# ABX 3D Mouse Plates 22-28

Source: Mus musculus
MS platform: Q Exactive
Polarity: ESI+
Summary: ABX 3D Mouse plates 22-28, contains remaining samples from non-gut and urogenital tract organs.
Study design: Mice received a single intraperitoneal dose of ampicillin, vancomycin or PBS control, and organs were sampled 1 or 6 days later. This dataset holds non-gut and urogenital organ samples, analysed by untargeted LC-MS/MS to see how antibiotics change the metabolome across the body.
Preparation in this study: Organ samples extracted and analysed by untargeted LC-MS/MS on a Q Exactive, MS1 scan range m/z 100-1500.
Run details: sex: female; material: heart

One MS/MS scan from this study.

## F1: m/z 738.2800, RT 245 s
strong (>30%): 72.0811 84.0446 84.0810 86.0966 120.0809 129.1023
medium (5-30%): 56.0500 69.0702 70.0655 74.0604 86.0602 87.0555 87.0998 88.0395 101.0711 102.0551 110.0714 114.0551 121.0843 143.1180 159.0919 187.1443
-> Fragments with one fitting formula: 159.0919 C10H11N2+, 143.1180 C7H15N2O+, 129.1023 C6H13N2O+, 120.0809 C8H10N+, 114.0551 C5H8NO2+, 110.0714 C5H8N3+, 102.0551 C4H8NO2+, 101.0711 C4H9N2O+, 88.0395 C3H6NO2+, 87.0555 C3H7N2O+, 86.0966 C5H12N+, 86.0602 C4H8NO+, 84.0810 C5H10N+, 84.0446 C4H6NO+, 74.0604 C3H8NO+, 72.0811 C4H10N+, 70.0655 C4H8N+, 69.0702 C5H9+, 56.0500 C3H6N+. Possible markers: 120.0809 (phenylalanine immonium), 110.0714 (histidine immonium), 86.0966 (leucine or isoleucine immonium). No formula scored well. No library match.
